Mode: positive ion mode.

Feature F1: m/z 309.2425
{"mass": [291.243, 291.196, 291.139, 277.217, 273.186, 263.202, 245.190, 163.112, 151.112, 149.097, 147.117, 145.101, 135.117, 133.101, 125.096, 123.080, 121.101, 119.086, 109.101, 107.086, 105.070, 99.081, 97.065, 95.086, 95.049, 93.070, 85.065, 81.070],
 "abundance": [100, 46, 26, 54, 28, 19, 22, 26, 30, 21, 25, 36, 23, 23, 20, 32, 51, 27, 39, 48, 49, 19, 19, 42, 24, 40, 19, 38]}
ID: Mass differences fit CH4O to 277.217, C2H6O to 263.202. Small ions: 109.101 C8H13+, 107.086 C8H11+, 105.070 C8H9+, 95.086 C7H11+, 93.070 C7H9+. Eluted at 9.7 min.

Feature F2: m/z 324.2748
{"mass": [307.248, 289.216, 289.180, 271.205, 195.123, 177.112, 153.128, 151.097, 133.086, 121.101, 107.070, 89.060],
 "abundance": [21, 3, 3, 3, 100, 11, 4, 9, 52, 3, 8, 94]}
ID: Mass differences fit NH3 to 307.248. Small ions: 151.097 C6H15O4+, 107.070 C4H11O3+, 89.060 C4H9O2+. Possible markers: 89.060 (polyethylene glycol unit). Eluted at 9.6 min.

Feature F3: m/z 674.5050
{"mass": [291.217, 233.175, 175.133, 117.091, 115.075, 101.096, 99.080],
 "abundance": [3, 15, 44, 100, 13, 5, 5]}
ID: [M+NH4]+ of C33H68O12, probably PPG (11), CC(O)COC(C)COC(C)COC(C)COC(C)COC(C)COC(C)COC(C)COC(C)COC(C)COC(C)CO. Estimated probability 0.71. Eluted at 9.6 min.
Structure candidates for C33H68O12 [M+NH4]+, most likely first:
- PPG (11), CC(O)COC(C)COC(C)COC(C)COC(C)COC(C)COC(C)COC(C)COC(C)COC(C)COC(C)CO (71%)
- something else (29%)

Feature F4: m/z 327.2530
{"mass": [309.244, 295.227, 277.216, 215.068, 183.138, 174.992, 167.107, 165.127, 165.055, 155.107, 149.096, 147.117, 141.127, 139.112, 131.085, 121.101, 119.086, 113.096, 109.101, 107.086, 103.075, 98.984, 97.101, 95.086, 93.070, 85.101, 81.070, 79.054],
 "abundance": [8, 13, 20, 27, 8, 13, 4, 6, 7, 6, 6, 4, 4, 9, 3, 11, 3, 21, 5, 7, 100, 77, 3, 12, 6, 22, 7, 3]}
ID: Mass differences fit CH4O to 295.227. C19H35O4+; most likely C19H34O4 as [M+H]+. No structure assigned. Likely class: Fatty Acyls. Estimated probability 0.81. Eluted at 9.7 min.

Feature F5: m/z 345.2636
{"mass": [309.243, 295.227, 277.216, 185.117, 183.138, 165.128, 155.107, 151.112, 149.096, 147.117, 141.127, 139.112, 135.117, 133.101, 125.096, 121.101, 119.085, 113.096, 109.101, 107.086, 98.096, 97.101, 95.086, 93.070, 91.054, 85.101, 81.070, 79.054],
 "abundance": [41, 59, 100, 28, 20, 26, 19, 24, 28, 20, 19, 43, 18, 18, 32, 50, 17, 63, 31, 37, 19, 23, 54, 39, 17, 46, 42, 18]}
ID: Mass differences fit 2 H2O to 309.243. Tentatively the lipid FA 18:1;O3 methyl ester (C19H36O5, [M+H]+). Estimated probability 0.53. Eluted at 9.7 min.

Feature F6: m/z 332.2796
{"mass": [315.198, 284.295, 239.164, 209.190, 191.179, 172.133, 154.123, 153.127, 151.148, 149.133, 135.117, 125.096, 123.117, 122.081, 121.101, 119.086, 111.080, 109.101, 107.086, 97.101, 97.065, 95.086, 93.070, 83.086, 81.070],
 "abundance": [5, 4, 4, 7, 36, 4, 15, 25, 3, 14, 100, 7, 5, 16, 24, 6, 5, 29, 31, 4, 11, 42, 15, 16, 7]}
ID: Peaks explained: 153.127 C10H17O+, 135.117 C10H15+, 109.101 C8H13+, 107.086 C8H11+, 95.086 C7H11+, 83.086 C6H11+. C18H38NO4+; most likely C18H34O4 as [M+NH4]+. No structure assigned. Estimated probability 0.87. Eluted at 9.7 min.
Structure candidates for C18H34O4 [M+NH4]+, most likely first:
- CC(C)CC(C)(C#CC(C)(CC(C)C)OCCO)OCCO (29%)
- something else (71%)

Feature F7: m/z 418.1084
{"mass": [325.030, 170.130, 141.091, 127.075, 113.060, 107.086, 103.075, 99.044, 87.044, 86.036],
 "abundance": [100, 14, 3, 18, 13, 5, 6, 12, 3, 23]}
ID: Small ions: 127.075 C7H11O2+, 113.060 C6H9O2+, 103.075 C5H11O2+, 99.044 C5H7O2+. Ranked ion formulas (unconfirmed): C11H26NNaO12P+, score 0.08. Eluted at 9.7 min.

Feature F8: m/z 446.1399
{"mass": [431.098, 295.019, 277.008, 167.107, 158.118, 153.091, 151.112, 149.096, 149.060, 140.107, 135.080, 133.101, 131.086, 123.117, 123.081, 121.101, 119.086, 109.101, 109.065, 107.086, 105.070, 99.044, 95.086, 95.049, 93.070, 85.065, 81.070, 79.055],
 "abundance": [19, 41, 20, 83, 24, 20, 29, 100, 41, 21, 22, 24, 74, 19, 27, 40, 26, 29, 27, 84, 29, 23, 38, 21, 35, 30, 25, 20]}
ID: Small ions: 167.107 C10H15O2+, 149.096 C10H13O+, 131.086 C10H11+, 107.086 C8H11+, 95.086 C7H11+. Ranked ion formulas (unconfirmed): C17H24N3O11+, score 0.24. Eluted at 9.7 min.

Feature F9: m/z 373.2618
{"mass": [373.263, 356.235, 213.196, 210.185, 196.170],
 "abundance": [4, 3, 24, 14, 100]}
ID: Ranked ion formulas (unconfirmed): C20H38ClN2O2+, score 0.18. Eluted at 9.7 min.

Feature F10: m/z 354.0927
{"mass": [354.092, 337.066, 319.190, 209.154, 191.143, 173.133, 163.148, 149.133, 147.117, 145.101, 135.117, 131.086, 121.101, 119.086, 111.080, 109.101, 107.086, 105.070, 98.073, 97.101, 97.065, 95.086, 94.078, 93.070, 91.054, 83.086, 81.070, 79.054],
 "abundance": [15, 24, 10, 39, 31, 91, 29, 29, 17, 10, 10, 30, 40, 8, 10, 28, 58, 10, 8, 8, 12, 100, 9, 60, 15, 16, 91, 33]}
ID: Mass differences fit NH3 to 337.066. Small ions: 107.086 C8H11+, 95.086 C7H11+, 93.070 C7H9+, 81.070 C6H9+, 79.054 C6H7+. Ranked ion formulas (unconfirmed): C17H21ClNO3S+, score 0.43. Eluted at 9.7 min.

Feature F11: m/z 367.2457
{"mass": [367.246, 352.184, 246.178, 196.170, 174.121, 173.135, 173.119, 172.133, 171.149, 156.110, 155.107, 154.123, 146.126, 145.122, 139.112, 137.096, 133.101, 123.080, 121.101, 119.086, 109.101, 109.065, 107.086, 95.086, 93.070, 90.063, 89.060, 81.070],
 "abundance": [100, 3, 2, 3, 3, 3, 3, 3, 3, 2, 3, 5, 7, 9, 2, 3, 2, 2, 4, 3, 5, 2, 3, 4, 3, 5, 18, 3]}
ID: C19H36NaO5+; most likely C19H36O5 as [M+Na]+. No structure assigned. Another ion of the same compound would help confirm this. Estimated probability 0.83. Eluted at 9.7 min.

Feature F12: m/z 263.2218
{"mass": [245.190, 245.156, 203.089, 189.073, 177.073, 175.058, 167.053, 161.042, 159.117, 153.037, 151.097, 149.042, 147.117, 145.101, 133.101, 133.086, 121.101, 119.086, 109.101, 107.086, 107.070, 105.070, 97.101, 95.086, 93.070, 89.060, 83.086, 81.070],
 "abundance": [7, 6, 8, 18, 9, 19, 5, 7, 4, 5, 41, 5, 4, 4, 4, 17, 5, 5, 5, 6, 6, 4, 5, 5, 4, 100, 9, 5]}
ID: Main product ions: 151.097 C6H15O4+, 107.086 C8H11+, 107.070 C4H11O3+, 83.086 C6H11+. Tentatively 2-[2-(2-octoxyethoxy)ethoxy]ethanol, CCCCCCCCOCCOCCOCCO or a related isomer (C14H30O4, [M+H]+). Likely class: Organooxygen compounds. Estimated probability 0.50. Eluted at 9.6 min.
Structure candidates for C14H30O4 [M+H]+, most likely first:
- 2-[2-(2-octoxyethoxy)ethoxy]ethanol, CCCCCCCCOCCOCCOCCO (14%)
- something else (86%)

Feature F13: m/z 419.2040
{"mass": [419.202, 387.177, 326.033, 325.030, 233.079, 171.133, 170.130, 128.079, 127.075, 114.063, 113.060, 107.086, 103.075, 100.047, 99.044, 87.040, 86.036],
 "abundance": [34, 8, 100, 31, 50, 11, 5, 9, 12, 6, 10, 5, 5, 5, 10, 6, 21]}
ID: Best ion formula, uncertain: C21H32NaO7+. Much of the strong signal is not assigned to this ion. Eluted at 9.7 min.

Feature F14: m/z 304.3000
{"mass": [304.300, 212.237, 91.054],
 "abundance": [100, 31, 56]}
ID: Fragments: 212.237 C14H30N+, 91.054 C7H7+. Benzododecinium, CCCCCCCCCCCC[N+](C)(C)Cc1ccccc1 or a close isomer (C21H38N, [M]+). Likely class: Benzene and substituted derivatives. Estimated probability 0.97. Eluted at 9.8 min.
Structure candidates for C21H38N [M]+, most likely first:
- Benzododecinium, CCCCCCCCCCCC[N+](C)(C)Cc1ccccc1 (97%)
- something else (3%)

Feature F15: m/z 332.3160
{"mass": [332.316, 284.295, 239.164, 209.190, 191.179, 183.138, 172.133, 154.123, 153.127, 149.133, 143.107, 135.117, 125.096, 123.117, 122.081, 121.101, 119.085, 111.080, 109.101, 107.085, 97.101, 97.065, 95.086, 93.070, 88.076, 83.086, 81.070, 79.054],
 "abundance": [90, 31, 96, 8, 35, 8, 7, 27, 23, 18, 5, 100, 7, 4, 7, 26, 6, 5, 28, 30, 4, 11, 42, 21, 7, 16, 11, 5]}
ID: Best ion formula, uncertain: C19H42NO3+. A better scan would help confirm this. Estimated probability 0.69. Eluted at 9.8 min.

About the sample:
Source given for the study: environmental samples
MS platform: Q Exactive
Study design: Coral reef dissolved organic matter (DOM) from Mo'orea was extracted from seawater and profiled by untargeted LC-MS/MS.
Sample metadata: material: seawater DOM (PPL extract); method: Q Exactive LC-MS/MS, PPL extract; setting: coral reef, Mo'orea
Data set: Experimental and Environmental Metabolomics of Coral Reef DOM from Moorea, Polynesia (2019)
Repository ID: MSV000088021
